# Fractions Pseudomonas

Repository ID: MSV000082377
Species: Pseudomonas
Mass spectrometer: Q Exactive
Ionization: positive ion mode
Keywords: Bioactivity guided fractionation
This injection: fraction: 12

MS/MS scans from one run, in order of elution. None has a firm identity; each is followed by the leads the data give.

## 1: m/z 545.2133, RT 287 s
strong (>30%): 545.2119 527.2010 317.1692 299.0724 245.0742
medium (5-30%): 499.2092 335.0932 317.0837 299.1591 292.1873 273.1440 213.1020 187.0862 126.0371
Losses from the precursor: H2O to 527.2010, CH2O2 to 499.2092. Candidate ion formulas, none certain: C28H37N2O5S2+ (97% of fragment height). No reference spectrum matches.

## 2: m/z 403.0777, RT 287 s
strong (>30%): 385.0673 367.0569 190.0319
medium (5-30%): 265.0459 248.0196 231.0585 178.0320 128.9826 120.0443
Losses from the precursor: H2O to 385.0673, 2 H2O to 367.0569. Candidate ion formulas, none certain: C19H19N2O4S2+ (100% of fragment height). The first would be C19H18N2O4S2 as [M+H]+. Under C19H19N2O4S2+: fragments: 385.0673 C19H17N2O3S2+, 367.0569 C19H15N2O2S2+, 265.0459 C12H13N2OS2+, 248.0196 C12H10NOS2+, 231.0585 C12H11N2OS+, 190.0319 C10H8NOS+, 178.0320 C9H8NOS+, 128.9826 C5H5S2+, 120.0443 C7H6NO+. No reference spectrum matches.

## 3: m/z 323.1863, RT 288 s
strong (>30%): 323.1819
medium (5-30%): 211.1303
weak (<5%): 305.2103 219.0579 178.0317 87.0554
Low-mass fragments fit 87.0554 C3H7N2O+. Candidate ion formulas, none certain: C11H27N6O3S+ (68% of fragment height). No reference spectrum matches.

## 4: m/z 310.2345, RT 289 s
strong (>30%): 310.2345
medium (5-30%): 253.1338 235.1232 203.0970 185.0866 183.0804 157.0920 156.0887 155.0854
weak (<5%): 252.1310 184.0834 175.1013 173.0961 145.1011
Ion formula C16H33NNaO3+; adduct and structure open. Another ion of the same compound would help confirm this.

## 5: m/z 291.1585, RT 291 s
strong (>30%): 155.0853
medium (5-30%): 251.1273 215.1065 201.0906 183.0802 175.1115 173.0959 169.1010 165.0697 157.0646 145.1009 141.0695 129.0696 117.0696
C17H23O4+; most likely C17H22O4 as [M+H]+. No structure assigned.
Fragment ions: 117.0696 = C9H9+; 129.0696 = C10H9+; 141.0695 = C11H9+; 145.1009 = C11H13+; 155.0853 = C12H11+; 157.0646 = C11H9O+; 169.1010 = C13H13+; 173.0959 = C12H13O+; 175.1115 = C12H15O+; 201.0906 = C13H13O2+ loss of C4H10O2; 215.1065 = C14H15O2+ loss of C3H8O2; 251.1273 = C14H19O4+ loss of C3H4

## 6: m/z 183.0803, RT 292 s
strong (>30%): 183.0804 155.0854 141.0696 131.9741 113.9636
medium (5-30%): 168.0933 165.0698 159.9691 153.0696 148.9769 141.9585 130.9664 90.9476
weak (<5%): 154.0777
Ion formula C13H11O+; adduct and structure open.

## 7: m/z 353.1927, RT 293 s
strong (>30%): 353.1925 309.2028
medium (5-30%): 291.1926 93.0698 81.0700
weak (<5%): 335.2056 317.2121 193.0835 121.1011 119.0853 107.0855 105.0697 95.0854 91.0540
Best ion formula, uncertain: C17H30NaO6+.
Fragment ions: 81.0700 = C6H9+; 91.0540 = C7H7+; 93.0698 = C7H9+; 95.0854 = C7H11+; 105.0697 = C8H9+; 107.0855 = C8H11+; 119.0853 = C9H11+; 121.1011 = C9H13+; 193.0835 = C9H14NaO3+; 291.1926 = C16H28NaO3+ loss of CH2O3; 309.2028 = C16H30NaO4+ loss of CO2; 353.1925 = C17H30NaO6+ precursor

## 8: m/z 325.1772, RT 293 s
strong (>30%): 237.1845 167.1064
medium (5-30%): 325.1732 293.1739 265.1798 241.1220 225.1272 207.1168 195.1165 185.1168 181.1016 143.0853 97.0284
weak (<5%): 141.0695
Best ion formula, uncertain: C19H26NaO3+.
Chance of each structure for C19H26O3 [M+Na]+: formestane, CC12CCC3C(CCC4=C(O)C(=O)CCC43C)C1CCC2=O: 0.34; not listed: 0.66
Fragment ions: 97.0284 = C5H5O2+; 141.0695 = C11H9+; 143.0853 = C11H11+; 167.1064 = C10H15O2+; 181.1016 = C14H13+; 185.1168 = C10H17O3+; 195.1165 = C15H15+; 207.1168 = C16H15+; 225.1272 = C16H17O+; 237.1845 = C15H25O2+ loss of C4HNaO; 241.1220 = C16H17O2+ loss of C3H9NaO; 265.1798 = C16H25O3+ loss of C3HNa
